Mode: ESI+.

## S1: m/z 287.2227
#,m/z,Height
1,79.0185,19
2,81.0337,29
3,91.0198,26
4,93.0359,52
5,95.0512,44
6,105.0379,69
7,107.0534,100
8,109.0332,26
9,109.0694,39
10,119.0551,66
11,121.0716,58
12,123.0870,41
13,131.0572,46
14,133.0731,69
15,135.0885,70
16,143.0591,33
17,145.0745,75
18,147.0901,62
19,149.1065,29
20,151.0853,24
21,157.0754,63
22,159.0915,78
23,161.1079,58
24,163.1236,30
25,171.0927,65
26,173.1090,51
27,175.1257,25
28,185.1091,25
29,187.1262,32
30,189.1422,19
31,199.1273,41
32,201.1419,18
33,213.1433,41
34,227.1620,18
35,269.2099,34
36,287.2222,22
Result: Low-mass fragments fit 161.1079 C10H13N2+, 159.0915 C10H11N2+, 157.0754 C10H9N2+, 81.0337 C5H5O+. Possible markers: 159.0915 (tryptophan immonium). RT 306 s.

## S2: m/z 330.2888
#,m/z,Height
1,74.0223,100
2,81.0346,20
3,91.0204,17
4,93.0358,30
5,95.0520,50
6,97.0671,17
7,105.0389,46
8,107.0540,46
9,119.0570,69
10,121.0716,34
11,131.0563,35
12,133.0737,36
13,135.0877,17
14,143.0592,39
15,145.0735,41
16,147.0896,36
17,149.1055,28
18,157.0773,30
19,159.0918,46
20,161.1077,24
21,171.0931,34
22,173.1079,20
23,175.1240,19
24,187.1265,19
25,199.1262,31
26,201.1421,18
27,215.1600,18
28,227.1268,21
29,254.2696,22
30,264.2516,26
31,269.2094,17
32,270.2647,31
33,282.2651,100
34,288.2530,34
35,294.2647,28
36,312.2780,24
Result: Precursor loses H2O to 312.2780. Low-mass fragments fit 161.1077 C10H13N2+, 159.0918 C10H11N2+. Possible markers: 159.0918 (tryptophan immonium). RT 310 s.

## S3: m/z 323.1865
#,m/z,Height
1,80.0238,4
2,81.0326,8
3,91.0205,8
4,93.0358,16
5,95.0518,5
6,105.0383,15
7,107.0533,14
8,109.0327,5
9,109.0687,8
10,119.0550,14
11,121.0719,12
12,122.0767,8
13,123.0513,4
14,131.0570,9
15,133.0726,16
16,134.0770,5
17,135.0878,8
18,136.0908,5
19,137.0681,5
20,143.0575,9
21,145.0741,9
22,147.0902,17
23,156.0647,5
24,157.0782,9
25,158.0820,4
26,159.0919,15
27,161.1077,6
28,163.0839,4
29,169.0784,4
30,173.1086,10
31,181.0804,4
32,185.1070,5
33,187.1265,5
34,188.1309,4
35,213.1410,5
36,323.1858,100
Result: Low-mass fragments fit 161.1077 C10H13N2+, 159.0919 C10H11N2+, 80.0238 C3H2N3+. Possible markers: 159.0919 (tryptophan immonium). RT 315 s.

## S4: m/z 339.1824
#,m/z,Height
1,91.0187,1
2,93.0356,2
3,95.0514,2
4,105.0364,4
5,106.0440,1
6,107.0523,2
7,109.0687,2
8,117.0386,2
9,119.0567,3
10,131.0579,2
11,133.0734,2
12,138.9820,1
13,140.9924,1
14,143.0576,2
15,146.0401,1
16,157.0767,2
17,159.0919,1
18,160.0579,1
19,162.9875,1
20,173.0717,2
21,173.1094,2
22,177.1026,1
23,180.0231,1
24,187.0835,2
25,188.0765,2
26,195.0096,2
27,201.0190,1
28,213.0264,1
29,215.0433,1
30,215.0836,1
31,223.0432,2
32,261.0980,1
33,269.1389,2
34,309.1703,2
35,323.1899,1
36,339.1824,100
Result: Precursor loses CH2O to 309.1703. Low-mass fragments fit 159.0919 C10H11N2+. Possible markers: 159.0919 (tryptophan immonium). RT 328 s.

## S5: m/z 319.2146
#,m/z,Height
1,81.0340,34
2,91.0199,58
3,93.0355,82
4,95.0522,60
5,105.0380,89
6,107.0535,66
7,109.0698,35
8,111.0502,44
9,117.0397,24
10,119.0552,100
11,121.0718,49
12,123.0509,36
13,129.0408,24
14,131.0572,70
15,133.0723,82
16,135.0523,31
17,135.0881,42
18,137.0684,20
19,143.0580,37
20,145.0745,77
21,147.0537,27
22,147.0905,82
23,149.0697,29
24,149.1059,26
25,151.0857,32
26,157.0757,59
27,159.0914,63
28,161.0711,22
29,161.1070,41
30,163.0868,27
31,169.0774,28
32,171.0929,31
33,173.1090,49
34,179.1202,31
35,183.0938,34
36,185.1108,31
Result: Low-mass fragments fit 161.1070 C10H13N2+, 159.0914 C10H11N2+, 157.0757 C10H9N2+, 81.0340 C5H5O+. Possible markers: 159.0914 (tryptophan immonium). RT 329 s.

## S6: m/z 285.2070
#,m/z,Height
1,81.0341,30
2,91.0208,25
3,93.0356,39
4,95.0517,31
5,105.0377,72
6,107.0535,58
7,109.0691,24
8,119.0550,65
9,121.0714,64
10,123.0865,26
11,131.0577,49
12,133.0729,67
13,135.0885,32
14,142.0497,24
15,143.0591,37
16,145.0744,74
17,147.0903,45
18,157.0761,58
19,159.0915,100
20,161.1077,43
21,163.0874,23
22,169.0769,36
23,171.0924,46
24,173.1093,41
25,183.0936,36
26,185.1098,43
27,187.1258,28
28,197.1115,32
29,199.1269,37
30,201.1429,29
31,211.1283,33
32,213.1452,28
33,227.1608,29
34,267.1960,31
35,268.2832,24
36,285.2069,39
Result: Precursor loses H2O to 267.1960. Low-mass fragments fit 161.1077 C10H13N2+, 159.0915 C10H11N2+, 157.0761 C10H9N2+, 81.0341 C5H5O+. Possible markers: 159.0915 (tryptophan immonium). RT 332 s.

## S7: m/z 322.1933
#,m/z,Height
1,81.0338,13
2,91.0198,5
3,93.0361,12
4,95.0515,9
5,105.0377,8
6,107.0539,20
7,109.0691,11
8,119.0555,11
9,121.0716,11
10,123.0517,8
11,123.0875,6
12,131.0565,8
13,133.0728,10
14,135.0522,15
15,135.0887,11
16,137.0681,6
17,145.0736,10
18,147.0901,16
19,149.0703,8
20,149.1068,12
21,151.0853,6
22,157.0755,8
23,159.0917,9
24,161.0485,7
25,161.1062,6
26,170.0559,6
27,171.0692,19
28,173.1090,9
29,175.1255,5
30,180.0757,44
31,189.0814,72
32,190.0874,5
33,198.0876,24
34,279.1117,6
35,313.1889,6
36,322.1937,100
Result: Low-mass fragments fit 159.0917 C10H11N2+, 149.1068 C9H13N2+, 81.0338 C5H5O+. RT 335 s.

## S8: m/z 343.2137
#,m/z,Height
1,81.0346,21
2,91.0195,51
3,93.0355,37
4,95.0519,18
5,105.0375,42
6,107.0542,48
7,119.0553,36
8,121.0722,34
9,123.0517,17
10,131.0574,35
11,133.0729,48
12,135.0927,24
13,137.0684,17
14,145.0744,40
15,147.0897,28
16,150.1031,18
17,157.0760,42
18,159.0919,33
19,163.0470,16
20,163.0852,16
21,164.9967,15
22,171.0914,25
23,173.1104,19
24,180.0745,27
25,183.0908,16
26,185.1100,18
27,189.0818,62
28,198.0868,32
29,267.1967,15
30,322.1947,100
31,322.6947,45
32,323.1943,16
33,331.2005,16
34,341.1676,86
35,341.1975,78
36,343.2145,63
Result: Low-mass fragments fit 171.0914 C11H11N2+, 159.0919 C10H11N2+, 157.0760 C10H9N2+. Possible markers: 159.0919 (tryptophan immonium). RT 341 s.

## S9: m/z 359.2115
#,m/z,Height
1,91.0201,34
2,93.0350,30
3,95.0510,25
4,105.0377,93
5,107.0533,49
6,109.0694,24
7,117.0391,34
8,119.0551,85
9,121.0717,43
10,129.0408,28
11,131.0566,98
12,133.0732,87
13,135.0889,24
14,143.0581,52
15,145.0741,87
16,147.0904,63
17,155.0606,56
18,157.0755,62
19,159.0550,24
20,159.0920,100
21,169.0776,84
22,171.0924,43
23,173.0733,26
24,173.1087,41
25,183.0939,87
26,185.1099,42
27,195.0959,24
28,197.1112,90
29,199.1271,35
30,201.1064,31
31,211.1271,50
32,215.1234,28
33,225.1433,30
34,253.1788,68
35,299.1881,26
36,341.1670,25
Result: Low-mass fragments fit 159.0920 C10H11N2+, 157.0755 C10H9N2+. Possible markers: 159.0920 (tryptophan immonium). RT 344 s.

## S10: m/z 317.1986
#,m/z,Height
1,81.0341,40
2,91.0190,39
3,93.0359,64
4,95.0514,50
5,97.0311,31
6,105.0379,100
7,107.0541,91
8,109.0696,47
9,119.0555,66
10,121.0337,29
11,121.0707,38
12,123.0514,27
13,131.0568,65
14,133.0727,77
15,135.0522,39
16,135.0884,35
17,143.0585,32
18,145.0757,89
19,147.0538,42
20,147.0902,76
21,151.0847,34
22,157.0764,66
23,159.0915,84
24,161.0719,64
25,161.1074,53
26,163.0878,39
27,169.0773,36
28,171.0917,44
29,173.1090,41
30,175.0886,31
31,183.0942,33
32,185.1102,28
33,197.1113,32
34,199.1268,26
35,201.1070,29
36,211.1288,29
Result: Low-mass fragments fit 171.0917 C11H11N2+, 161.1074 C10H13N2+, 159.0915 C10H11N2+, 157.0764 C10H9N2+, 145.0757 C9H9N2+, 81.0341 C5H5O+. Possible markers: 159.0915 (tryptophan immonium). RT 347 s.

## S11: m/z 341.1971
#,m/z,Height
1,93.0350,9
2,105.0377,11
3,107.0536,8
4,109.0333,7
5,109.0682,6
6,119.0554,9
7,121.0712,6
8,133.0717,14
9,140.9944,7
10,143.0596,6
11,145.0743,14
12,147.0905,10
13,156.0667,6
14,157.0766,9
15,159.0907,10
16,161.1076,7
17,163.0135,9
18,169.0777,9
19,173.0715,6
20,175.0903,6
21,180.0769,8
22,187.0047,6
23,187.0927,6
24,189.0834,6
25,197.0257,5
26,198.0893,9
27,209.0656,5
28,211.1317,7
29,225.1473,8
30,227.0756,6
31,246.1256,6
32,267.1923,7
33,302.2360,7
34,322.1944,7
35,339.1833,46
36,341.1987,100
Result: Low-mass fragments fit 161.1076 C10H13N2+, 157.0766 C10H9N2+. RT 348 s.

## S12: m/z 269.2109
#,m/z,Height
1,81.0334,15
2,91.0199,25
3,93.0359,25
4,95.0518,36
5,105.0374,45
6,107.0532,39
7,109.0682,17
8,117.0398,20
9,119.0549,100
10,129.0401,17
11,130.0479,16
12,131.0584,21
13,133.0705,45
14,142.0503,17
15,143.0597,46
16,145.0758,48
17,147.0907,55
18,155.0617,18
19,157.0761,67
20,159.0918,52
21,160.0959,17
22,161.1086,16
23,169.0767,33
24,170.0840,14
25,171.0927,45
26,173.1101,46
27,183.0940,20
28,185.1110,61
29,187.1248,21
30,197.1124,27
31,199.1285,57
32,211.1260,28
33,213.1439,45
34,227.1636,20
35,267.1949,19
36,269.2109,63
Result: Precursor loses C3H6 to 227.1636. Low-mass fragments fit 81.0334 C5H5O+. RT 351 s.

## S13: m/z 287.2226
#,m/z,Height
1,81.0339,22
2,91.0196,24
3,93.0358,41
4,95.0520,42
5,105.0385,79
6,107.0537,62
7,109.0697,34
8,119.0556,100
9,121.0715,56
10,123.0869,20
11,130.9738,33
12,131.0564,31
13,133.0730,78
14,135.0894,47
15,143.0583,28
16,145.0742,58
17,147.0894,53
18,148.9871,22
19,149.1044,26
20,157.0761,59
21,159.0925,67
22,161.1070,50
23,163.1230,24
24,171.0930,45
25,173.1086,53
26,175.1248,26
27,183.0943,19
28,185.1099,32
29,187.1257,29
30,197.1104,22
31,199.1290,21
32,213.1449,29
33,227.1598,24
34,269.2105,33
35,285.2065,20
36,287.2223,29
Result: Precursor loses H2O to 269.2105. Low-mass fragments fit 163.1230 C10H15N2+, 161.1070 C10H13N2+, 157.0761 C10H9N2+, 81.0339 C5H5O+. RT 353 s.

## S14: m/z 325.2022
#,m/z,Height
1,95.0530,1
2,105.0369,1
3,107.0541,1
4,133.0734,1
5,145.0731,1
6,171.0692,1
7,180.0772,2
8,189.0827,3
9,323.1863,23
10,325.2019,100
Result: Formula candidates: C18H29O5+ (score 0.16, explains 30%). RT 355 s.

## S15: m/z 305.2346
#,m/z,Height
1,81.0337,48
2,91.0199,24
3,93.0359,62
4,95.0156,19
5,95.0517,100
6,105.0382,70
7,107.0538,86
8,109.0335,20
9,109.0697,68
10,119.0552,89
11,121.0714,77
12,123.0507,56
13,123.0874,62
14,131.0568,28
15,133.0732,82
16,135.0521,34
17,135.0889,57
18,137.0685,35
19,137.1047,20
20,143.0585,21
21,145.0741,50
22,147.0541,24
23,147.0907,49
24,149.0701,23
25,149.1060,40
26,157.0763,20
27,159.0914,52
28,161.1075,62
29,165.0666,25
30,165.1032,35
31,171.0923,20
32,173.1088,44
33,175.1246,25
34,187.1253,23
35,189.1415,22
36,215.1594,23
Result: Low-mass fragments fit 161.1075 C10H13N2+, 159.0914 C10H11N2+, 81.0337 C5H5O+. Possible markers: 159.0914 (tryptophan immonium). RT 356 s.

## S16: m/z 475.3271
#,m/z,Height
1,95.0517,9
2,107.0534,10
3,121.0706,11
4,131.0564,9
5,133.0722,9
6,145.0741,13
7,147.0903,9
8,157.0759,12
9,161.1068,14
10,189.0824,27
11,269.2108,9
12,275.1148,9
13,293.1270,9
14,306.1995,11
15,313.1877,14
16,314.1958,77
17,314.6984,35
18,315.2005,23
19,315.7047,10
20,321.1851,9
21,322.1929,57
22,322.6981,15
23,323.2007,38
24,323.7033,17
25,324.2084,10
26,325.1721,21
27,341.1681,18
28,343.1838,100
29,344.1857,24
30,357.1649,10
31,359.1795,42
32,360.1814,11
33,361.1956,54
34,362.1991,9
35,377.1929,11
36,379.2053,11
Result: Low-mass fragments fit 161.1068 C10H13N2+, 157.0759 C10H9N2+. RT 358 s.

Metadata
Organism or sample type: Sarcophyton glaucum
Acquired on: maXis
Study design: Soft coral Sarcophyton colonies were collected at many reef sites and extracted for untargeted LC-MS/MS metabolomics. The design allows comparison of chemistry between two species and between genetic clades of S. glaucum.
Genotype: clade F
Material: soft coral tissue, dried
Extract: dichloromethane-methanol (1:1)
Latitude and longitude as deposited: 7.18 N, 134.36 E
Method: C18 reverse phase, ESI positive, maXis
Title: Sarcophyton coral samples from Palau
Tags: coral
MassIVE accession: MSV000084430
